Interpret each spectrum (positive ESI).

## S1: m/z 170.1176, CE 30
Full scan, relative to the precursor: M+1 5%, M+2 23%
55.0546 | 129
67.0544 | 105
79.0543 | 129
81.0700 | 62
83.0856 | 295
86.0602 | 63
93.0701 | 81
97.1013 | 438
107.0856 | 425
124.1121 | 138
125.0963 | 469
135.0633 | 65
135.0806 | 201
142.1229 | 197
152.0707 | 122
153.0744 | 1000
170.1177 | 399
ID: Ion formula C9H16NO2+; adduct and structure open. Confidence 1.00. RT = 7.9 min.
Peaks:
  55.0546: C4H7+
  67.0544: C5H7+
  79.0543: C6H7+
  81.0700: C6H9+
  83.0856: C6H11+
  86.0602: C4H8NO+
  93.0701: C7H9+
  97.1013: C7H13+
  107.0856: C8H11+
  124.1121: C8H14N+
  125.0963: C8H13O+
  135.0806: C9H11O+
  142.1229: C8H16NO+
  170.1177: precursor

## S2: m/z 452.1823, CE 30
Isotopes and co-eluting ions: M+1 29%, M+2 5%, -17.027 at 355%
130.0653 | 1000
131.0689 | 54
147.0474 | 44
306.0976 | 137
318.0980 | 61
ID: Ion formula probably C24H26N3O6+. Confidence 0.69. RT = 1.4 min.
Peaks:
  130.0653: C9H8N+
  306.0976: C15H16NO6+
  318.0980: C16H16NO6+

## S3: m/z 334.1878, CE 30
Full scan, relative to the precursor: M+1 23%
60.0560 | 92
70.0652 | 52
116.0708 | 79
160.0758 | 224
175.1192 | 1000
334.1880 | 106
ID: Low-mass fragments fit 116.0708 C5H10NO2+, 70.0652 C4H8N+. RT = 7.8 min

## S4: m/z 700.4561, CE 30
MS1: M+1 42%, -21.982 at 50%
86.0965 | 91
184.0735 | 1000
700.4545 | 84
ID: Tentative formulas, best first: C42H63NNaO6+ 0.13. Low-mass fragments fit 86.0965 C5H12N+. RT = 4.5 min

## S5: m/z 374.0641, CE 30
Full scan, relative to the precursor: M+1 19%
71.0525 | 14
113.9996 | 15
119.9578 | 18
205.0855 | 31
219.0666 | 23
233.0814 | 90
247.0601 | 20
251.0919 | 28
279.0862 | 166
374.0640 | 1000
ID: [M+K]+ of C16H17NO7; a weak lead is COn1cc(CC2(O)C(=O)OC3C(O)COC32O)c2ccccc21 or something close to it. This ion alone may not settle the call. Confidence 0.63. RT = 1.7 min.
Peaks:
  205.0855: C12H13O3+
  219.0666: C10H14KNO2+•
  233.0814: C13H13O4+
  247.0601: C13H11O5+
  251.0919: C13H15O5+
  279.0862: C14H15O6+
  374.0640: precursor

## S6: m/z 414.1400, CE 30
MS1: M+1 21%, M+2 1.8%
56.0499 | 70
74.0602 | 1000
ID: Ion formula probably C18H24NO10+. Confidence 0.69. RT = 5.7 min.
Peaks:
  56.0499: C3H6N+
  74.0602: C3H8NO+

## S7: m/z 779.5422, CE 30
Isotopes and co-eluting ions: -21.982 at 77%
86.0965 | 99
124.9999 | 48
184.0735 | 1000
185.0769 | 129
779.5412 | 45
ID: Lipid PC 36:6 (C44H76NO8P, [M+H]+); chains and positions are not fixed. What was isolated is the M+1 isotope of that ion. Confidence 0.91. RT = 4.3 min

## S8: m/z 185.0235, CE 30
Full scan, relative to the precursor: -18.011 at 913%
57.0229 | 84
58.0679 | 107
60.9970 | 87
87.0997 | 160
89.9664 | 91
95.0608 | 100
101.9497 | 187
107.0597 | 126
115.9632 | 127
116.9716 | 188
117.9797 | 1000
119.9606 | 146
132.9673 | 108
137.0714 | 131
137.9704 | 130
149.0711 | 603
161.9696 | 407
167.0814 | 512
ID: Likely inorganic or metal-containing ion. Confidence 0.80. RT = 10.8 min

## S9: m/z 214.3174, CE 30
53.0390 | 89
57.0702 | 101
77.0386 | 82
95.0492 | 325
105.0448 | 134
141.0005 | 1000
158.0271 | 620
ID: Unassigned. The spectrum may be mixed. RT = 8.9 min

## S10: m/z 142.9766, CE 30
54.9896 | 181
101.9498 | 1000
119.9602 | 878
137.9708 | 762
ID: Likely inorganic or metal-containing ion. Confidence 0.80. The spectrum may be mixed. RT = 12.4 min

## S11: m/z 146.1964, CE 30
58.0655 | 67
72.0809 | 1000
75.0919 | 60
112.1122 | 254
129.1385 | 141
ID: No confident match or formula. The spectrum may be mixed. RT = 10.0 min

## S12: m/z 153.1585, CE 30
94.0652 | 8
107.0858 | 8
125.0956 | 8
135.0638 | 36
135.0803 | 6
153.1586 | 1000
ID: Unassigned. RT = 7.9 min

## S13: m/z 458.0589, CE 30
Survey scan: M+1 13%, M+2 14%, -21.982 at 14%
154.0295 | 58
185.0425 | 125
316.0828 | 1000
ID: Tentative formulas, best first: C12H21NNaO14S+ 0.43. RT = 7.7 min

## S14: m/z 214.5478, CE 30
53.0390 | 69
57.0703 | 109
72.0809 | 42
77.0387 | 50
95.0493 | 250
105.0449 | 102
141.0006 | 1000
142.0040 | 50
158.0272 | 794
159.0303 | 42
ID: Not annotated. RT = 1.1 min

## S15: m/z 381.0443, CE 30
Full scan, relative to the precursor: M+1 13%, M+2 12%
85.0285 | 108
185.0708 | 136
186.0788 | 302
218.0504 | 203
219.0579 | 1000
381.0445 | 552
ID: Low-mass fragments fit 85.0285 C4H5O2+. RT = 3.9 min

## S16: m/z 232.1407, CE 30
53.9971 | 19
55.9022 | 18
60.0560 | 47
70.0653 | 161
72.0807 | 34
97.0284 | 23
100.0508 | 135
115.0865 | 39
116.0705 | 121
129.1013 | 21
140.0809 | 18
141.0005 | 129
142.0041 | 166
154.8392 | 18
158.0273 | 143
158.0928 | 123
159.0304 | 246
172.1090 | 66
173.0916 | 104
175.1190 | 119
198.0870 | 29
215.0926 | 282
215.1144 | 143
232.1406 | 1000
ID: Likely formula C8H17N5O3 ([M+H]+, ion C8H18N5O3+). Likely class: Carboxylic acids and derivatives. Confidence 0.98. The spectrum may be mixed. RT = 9.7 min.
Peaks:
  53.9971: C2NO+
  70.0653: C4H8N+
  72.0807: C4H10N+
  97.0284: C5H5O2+
  100.0508: C3H6N3O+
  115.0865: C5H11N2O+
  116.0705: C5H10NO2+
  158.0928: C6H12N3O2+
  172.1090: C7H14N3O2+
  173.0916: C7H13N2O3+
  175.1190: C6H15N4O2+
  215.1144: C8H15N4O3+
  232.1406: precursor
Candidates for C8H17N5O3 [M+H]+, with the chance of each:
  0.24 Arginylglycine, N=C(N)NCCCC(N)C(=O)NCC(=O)O
  0.09 Gly-Arg, N=C(N)NCCCC(NC(=O)CN)C(=O)O
  0.67 none of these

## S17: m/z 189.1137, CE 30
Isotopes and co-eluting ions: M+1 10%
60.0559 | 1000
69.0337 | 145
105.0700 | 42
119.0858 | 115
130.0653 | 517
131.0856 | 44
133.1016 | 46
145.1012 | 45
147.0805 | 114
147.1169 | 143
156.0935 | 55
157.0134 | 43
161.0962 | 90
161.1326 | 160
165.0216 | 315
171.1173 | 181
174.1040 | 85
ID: Low-mass fragments fit 147.1169 C11H15+, 130.0653 C9H8N+, 119.0858 C9H11+, 69.0337 C4H5O+. RT = 3.5 min

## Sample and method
Species: Arabidopsis thaliana
Mass spectrometer: Thermo Q Exactive HF hybrid Orbitrap
This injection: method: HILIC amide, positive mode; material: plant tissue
Dataset: Arabidopsis Nit1 knockout metabolomics
Repository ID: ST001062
